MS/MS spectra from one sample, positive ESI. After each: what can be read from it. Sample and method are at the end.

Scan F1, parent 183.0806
mz: 52.0557, int: 5 / mz: 77.0399, int: 18 [C6H5+] / mz: 81.0685, int: 5 / mz: 83.9884, int: 8 / mz: 95.0592, int: 6 / mz: 97.9685, int: 9
mz: 101.9531, int: 5 / mz: 105.0337, int: 100 [C7H5O+ loss of C6H6] / mz: 106.0383, int: 15 / mz: 111.9729, int: 5 / mz: 115.0572, int: 9 / mz: 117.9465, int: 8
mz: 120.0237, int: 6 / mz: 129.0282, int: 6 / mz: 138.0296, int: 8 / mz: 139.0536, int: 5 [C11H7+ loss of C2H4O] / mz: 147.0411, int: 16 / mz: 152.0622, int: 7
mz: 153.0689, int: 9 [C12H9+ loss of CH2O] / mz: 165.0765, int: 5 / mz: 166.0409, int: 5 / mz: 180.0512, int: 5
Call: Tentatively Benzophenone, O=C(c1ccccc1)c1ccccc1 (C13H10O, [M+H]+). Estimated probability 0.56. RT 5.8 min.
Chance of each structure for C13H10O [M+H]+: Benzophenone, O=C(c1ccccc1)c1ccccc1 (0.56); Atractylodin, CC=CC#CC#CC=Cc1ccco1 (0.10); 2-(3-phenylpropa-1,2-dienyl)furan, C(=Cc1ccccc1)=Cc1ccco1 (0.04); other (0.30)

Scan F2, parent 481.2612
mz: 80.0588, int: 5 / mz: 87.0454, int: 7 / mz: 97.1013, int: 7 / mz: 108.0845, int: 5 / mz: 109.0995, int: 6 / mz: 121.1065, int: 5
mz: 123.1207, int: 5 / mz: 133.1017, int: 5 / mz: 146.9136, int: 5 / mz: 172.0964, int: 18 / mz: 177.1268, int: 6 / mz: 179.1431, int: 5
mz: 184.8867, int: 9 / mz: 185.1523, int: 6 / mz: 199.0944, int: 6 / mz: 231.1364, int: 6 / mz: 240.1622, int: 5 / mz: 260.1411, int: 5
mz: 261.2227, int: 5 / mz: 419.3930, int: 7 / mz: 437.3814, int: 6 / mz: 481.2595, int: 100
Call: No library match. No formula scored well. Fragments with one fitting formula: 97.1013 C7H13+, 87.0454 C4H7O2+. RT 9.5 min.

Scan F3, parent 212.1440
mz: 45.9151, int: 7 / mz: 91.0502, int: 11 / mz: 92.0525, int: 7 / mz: 93.0570, int: 11 / mz: 98.0625, int: 7 / mz: 103.0526, int: 12 [C8H7+]
mz: 115.0526, int: 10 [C9H7+ loss of C6H11N] / mz: 115.9670, int: 8 / mz: 118.0630, int: 17 / mz: 119.0708, int: 8 / mz: 120.0811, int: 100 [C8H10N+ loss of C7H8] / mz: 121.0836, int: 18
mz: 130.0878, int: 7 / mz: 135.1082, int: 11 / mz: 138.1266, int: 10 / mz: 152.0604, int: 9 / mz: 153.0679, int: 11 / mz: 167.1191, int: 7
mz: 168.0778, int: 10 / mz: 169.0878, int: 23 / mz: 170.0956, int: 11 [C12H12N+ loss of C3H6] / mz: 212.1436, int: 56 [precursor]
Call: Likely formula C15H17N ([M+H]+, ion C15H18N+). Estimated probability 0.81. RT 7.2 min.

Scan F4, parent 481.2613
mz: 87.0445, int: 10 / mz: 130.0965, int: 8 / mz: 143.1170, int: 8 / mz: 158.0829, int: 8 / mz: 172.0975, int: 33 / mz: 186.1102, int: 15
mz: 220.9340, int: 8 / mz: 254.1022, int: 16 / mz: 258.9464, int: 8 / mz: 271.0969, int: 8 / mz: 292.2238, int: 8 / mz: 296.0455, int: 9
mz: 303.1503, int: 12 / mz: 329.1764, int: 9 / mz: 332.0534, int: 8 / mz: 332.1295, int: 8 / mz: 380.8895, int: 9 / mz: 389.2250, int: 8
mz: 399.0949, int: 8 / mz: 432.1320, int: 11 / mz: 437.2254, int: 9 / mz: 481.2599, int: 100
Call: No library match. No formula scored well. Fragments with one fitting formula: 87.0445 C4H7O2+. RT 6.0 min.

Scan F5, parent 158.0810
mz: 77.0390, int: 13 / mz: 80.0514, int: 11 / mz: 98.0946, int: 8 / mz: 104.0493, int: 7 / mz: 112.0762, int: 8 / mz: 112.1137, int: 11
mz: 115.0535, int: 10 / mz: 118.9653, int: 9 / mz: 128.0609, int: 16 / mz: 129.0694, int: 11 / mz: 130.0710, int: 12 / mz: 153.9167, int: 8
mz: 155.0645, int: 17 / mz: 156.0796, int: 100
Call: Tentative composition C7H12NO3+. A better scan would help confirm this. Much of the strong signal is not assigned to this ion. RT 12.4 min.

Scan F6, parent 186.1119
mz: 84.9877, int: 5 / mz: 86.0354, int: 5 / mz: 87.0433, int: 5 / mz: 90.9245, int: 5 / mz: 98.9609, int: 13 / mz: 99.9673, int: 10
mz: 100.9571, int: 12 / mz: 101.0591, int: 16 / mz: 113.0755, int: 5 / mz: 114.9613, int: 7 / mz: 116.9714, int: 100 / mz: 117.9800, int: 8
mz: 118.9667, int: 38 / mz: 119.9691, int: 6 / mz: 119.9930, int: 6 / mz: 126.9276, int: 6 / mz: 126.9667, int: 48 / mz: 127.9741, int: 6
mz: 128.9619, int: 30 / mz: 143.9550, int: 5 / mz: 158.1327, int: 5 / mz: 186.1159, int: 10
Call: Reads as inorganic or metal-containing ion. A better scan would help confirm this. Estimated probability 0.78. RT 11.4 min.

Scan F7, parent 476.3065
mz: 87.0466, int: 28 / mz: 89.0598, int: 52 [C4H9O2+ from *CCOCCO] / mz: 90.0612, int: 9 / mz: 133.0864, int: 100 [C6H13O3+ from *CCOCCOCCO] / mz: 134.0886, int: 20 / mz: 146.9666, int: 10
mz: 177.1141, int: 32 [C8H17O4+ from *CCOCCOCCOCCO] / mz: 212.0897, int: 10 / mz: 212.9533, int: 9 / mz: 221.1387, int: 14 [C10H21O5+ from *CCOCCOCCOCCOCCO] / mz: 250.8321, int: 9 / mz: 257.0947, int: 10
mz: 265.1617, int: 19 / mz: 279.1552, int: 10 / mz: 289.9214, int: 10 / mz: 316.0844, int: 9 / mz: 337.6627, int: 9 / mz: 339.2188, int: 9
mz: 390.2535, int: 9 [C19H36NO7+ loss of CH10O4] / mz: 408.4779, int: 11 / mz: 415.2525, int: 16 [C18H39O10+ from *OCCOCCOCCOCCOCCOCCOCCOCCOCCO] / mz: 459.2863, int: 15
Call: Likely decaethylene glycol, OCCOCCOCCOCCOCCOCCOCCOCCOCCOCCO (C20H42O11, [M+NH4]+). Likely class: Organooxygen compounds. Estimated probability 0.85. RT 3.2 min.
Chance of each structure for C20H42O11 [M+NH4]+: decaethylene glycol, OCCOCCOCCOCCOCCOCCOCCOCCOCCOCCO (0.85); other (0.15)

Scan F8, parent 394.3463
mz: 80.0463, int: 1 / mz: 109.1017, int: 1 [C8H13+] / mz: 123.1172, int: 1 [C9H15+] / mz: 134.0956, int: 15 [C9H12N+] / mz: 135.0988, int: 2 / mz: 172.0981, int: 2
mz: 196.1825, int: 1 / mz: 209.9875, int: 1 / mz: 220.0664, int: 1 / mz: 233.1251, int: 1 / mz: 251.1640, int: 1 / mz: 252.1709, int: 1
mz: 253.1829, int: 1 / mz: 276.9310, int: 1 / mz: 283.2150, int: 1 / mz: 285.2224, int: 1 / mz: 322.2519, int: 17 [C23H32N+ loss of C5H12] / mz: 323.2566, int: 9
mz: 324.2583, int: 3 / mz: 349.2444, int: 1 / mz: 363.9848, int: 1 / mz: 394.3458, int: 100 [precursor]
Call: Likely DODPA, CC(C)(C)CC(C)(C)c1ccc(Nc2ccc(C(C)(C)CC(C)(C)C)cc2)cc1 or a close isomer (C28H43N, [M+H]+). Likely class: Benzene and substituted derivatives. Estimated probability 0.74. RT 9.9 min.
Chance of each structure for C28H43N [M+H]+: DODPA, CC(C)(C)CC(C)(C)c1ccc(Nc2ccc(C(C)(C)CC(C)(C)C)cc2)cc1 (0.43); other (0.57)

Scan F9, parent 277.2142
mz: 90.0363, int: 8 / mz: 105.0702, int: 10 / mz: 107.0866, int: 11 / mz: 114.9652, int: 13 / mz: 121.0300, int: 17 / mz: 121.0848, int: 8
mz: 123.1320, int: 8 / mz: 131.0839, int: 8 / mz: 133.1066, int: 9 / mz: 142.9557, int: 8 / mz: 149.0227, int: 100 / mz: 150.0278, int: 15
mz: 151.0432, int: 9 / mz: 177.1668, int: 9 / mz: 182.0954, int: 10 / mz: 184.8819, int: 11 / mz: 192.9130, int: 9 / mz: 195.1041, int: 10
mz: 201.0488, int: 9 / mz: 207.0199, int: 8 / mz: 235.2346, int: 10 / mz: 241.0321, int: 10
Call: Tentative composition C18H29O2+. A better scan would help confirm this. Much of the strong signal is not assigned to this ion. RT 7.9 min.

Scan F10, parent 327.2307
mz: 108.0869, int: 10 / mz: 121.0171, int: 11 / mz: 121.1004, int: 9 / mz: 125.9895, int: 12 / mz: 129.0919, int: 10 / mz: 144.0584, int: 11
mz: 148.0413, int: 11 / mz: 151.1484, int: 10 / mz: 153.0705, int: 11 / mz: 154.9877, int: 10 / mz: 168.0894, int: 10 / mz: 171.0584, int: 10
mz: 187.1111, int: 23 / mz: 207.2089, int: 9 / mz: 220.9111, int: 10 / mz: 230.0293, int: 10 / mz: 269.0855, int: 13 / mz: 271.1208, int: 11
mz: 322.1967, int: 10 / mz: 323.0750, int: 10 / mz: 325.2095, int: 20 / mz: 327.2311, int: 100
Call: Tentative composition C22H31O2+. A better scan would help confirm this. RT 7.3 min.

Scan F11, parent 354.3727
mz: 86.0985, int: 2 / mz: 88.0764, int: 2 [C4H10NO+] / mz: 89.0788, int: 1 / mz: 96.0913, int: 2 / mz: 102.0918, int: 3 [C5H12NO+] / mz: 107.0841, int: 2 [C8H11+]
mz: 130.1241, int: 2 [C7H16NO+] / mz: 145.1410, int: 3 / mz: 153.0039, int: 2 / mz: 158.1570, int: 2 / mz: 172.1686, int: 2 / mz: 186.1855, int: 3 [C11H24NO+]
mz: 215.1376, int: 1 / mz: 228.2327, int: 2 [C14H30NO+] / mz: 268.7005, int: 1 / mz: 284.2946, int: 42 [C18H38NO+ loss of C5H10] / mz: 285.2987, int: 9 / mz: 285.3335, int: 2
mz: 286.3003, int: 2 / mz: 287.1310, int: 2 / mz: 312.3218, int: 2 / mz: 354.3735, int: 100 [precursor]
Call: Likely amylamine-C18:0, CCCCCCCCCCCCCCCCCC(=O)NCCCCC or a close isomer (C23H47NO, [M+H]+). Estimated probability 0.74. RT 9.9 min.
Chance of each structure for C23H47NO [M+H]+: amylamine-C18:0, CCCCCCCCCCCCCCCCCC(=O)NCCCCC (0.14); N-(3-methylbutyl)octadecanamide, CCCCCCCCCCCCCCCCCC(=O)NCCC(C)C (0.11); other (0.75)

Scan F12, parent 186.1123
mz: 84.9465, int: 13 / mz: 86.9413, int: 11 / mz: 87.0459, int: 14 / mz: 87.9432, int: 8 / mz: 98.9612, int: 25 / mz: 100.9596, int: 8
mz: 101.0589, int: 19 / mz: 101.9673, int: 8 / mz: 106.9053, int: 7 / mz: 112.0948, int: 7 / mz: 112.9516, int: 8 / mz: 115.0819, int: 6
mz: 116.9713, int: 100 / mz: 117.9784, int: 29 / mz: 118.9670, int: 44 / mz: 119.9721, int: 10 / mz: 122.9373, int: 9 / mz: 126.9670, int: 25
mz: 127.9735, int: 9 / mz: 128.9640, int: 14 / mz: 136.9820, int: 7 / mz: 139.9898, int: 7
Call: Tentative composition C9H16NO3+. This spectrum alone may not be enough to confirm it. Much of the strong signal is not assigned to this ion. RT 11.9 min.

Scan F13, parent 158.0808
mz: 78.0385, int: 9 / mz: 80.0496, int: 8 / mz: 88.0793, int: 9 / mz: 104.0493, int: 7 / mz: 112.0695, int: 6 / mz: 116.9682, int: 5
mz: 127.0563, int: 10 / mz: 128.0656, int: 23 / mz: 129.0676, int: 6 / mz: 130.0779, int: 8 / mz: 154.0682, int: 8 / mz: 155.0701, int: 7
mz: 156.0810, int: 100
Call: Tentative composition C7H12NO3+. A better scan would help confirm this. Much of the strong signal is not assigned to this ion. RT 13.9 min.

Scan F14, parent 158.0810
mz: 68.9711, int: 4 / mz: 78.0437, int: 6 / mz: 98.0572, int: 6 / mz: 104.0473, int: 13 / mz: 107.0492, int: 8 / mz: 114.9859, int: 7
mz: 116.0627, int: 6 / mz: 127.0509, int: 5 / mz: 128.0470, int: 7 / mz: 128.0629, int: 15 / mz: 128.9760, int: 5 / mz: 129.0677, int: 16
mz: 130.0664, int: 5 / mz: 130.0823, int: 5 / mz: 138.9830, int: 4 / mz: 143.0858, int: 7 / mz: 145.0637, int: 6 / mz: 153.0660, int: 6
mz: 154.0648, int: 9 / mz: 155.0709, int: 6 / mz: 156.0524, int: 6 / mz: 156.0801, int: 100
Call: Tentative composition C7H12NO3+. A better scan would help confirm this. Much of the strong signal is not assigned to this ion. RT 12.9 min.

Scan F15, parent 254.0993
mz: 86.0613, int: 15 [C4H8NO+] / mz: 87.0446, int: 59 [C4H7O2+] / mz: 88.0476, int: 10 / mz: 95.0842, int: 9 / mz: 98.0572, int: 15 [C3H9NNaO+] / mz: 98.9594, int: 11
mz: 101.0600, int: 33 [C5H9O2+] / mz: 102.0757, int: 20 / mz: 112.0751, int: 21 / mz: 113.9778, int: 10 / mz: 116.9707, int: 37 / mz: 126.9707, int: 12
mz: 142.1552, int: 11 / mz: 172.0958, int: 100 / mz: 173.0984, int: 23 / mz: 179.9736, int: 9 / mz: 186.0101, int: 11 / mz: 186.9820, int: 9
mz: 188.0399, int: 14 / mz: 188.1308, int: 10 / mz: 237.1765, int: 10 / mz: 254.1000, int: 9 [precursor]
Call: Tentative composition C10H17NNaO5+. Estimated probability 0.57. RT 11.9 min.
Chance of each structure for C10H17NO5 [M+Na]+: 2-[acetyl(2-acetyloxyethyl)amino]ethyl acetate, CC(=O)OCCN(CCOC(C)=O)C(C)=O (0.38); other (0.62)

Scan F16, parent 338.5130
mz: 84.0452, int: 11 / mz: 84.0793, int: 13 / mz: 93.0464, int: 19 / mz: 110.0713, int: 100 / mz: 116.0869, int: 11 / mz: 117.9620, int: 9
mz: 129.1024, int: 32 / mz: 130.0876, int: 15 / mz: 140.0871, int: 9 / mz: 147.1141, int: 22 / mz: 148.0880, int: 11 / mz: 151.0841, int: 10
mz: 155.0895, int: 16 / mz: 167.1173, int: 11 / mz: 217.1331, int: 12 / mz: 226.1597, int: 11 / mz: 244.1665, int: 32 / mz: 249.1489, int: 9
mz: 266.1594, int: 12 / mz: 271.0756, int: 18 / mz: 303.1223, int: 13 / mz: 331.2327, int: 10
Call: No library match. No formula scored well. Fragments with one fitting formula: 84.0793 C5H10N+, 84.0452 C4H6NO+. RT 4.1 min.

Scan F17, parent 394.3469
mz: 133.0869, int: 1 / mz: 134.0965, int: 19 [C9H12N+] / mz: 135.1005, int: 2 / mz: 158.0843, int: 1 / mz: 282.2183, int: 1 / mz: 322.2522, int: 9 [C23H32N+ from *C(C)(C)c1ccc(Nc2ccc(C(C)(C)CC(C)(C)C)cc2)cc1]
mz: 323.2600, int: 5 / mz: 324.2639, int: 1 / mz: 394.3469, int: 100 [precursor]
Call: Likely DODPA, CC(C)(C)CC(C)(C)c1ccc(Nc2ccc(C(C)(C)CC(C)(C)C)cc2)cc1 (C28H43N, [M+H]+). Likely class: Benzene and substituted derivatives. Estimated probability 0.70. RT 10.2 min.
Chance of each structure for C28H43N [M+H]+: DODPA, CC(C)(C)CC(C)(C)c1ccc(Nc2ccc(C(C)(C)CC(C)(C)C)cc2)cc1 (0.70); CCCCCC(C)(C)c1ccc(Nc2ccc(C(C)(C)CCCCC)cc2)cc1 (0.12); CCC(C)(C)C(C)(C)c1ccc(Nc2ccc(C(C)(C)C(C)(C)CC)cc2)cc1 (0.04); other (0.14)

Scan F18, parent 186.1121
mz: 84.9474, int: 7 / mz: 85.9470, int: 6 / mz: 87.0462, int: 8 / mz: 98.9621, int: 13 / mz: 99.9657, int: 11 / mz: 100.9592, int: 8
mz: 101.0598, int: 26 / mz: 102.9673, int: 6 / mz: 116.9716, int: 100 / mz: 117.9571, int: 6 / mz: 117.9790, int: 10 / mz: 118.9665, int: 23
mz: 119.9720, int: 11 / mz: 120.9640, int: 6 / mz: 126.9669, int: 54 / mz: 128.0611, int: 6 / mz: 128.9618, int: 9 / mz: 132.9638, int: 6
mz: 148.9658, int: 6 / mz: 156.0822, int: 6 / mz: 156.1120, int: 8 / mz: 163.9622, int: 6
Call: Tentative composition C9H16NO3+. This spectrum alone may not be enough to confirm it. Much of the strong signal is not assigned to this ion. RT 13.0 min.

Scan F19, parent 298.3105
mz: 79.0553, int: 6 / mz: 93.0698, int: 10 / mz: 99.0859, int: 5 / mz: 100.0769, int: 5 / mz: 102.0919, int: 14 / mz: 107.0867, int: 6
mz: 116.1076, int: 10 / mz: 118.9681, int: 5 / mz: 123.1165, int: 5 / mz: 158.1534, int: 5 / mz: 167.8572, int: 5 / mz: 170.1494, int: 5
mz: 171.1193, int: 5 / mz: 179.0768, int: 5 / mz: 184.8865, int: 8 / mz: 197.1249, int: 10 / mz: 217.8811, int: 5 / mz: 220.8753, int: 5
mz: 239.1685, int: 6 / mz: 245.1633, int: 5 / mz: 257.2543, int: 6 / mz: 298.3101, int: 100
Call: Tentative composition C19H40NO+. RT 9.1 min.

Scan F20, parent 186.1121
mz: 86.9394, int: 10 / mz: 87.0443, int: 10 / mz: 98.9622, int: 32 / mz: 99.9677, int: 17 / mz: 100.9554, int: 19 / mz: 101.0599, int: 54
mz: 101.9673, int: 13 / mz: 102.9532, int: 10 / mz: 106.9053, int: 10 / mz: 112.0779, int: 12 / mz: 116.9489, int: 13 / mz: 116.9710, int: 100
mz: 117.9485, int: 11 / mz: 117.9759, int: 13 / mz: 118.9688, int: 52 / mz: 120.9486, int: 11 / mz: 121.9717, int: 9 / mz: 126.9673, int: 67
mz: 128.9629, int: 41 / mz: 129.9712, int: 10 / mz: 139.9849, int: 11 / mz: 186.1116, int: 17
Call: Tentative composition C9H16NO3+. This spectrum alone may not be enough to confirm it. Much of the strong signal is not assigned to this ion. RT 12.4 min.

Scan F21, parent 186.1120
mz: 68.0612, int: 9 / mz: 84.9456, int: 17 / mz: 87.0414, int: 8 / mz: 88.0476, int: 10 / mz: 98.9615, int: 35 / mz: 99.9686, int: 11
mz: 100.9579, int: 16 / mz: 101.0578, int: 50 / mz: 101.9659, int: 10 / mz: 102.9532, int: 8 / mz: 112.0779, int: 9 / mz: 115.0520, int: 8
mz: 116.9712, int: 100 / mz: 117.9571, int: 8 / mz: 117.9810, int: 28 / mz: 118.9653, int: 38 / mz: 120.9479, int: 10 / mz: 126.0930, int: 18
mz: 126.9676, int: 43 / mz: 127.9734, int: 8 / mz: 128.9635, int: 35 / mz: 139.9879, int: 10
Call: Tentative composition C9H16NO3+. This spectrum alone may not be enough to confirm it. Much of the strong signal is not assigned to this ion. RT 13.5 min.

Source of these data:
Mass spectrometer: maXis
Study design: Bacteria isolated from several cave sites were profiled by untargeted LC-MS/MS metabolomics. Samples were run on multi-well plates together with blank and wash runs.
Run type: blank
Project: Cave Bacteria Metabolic Profiling
Accession: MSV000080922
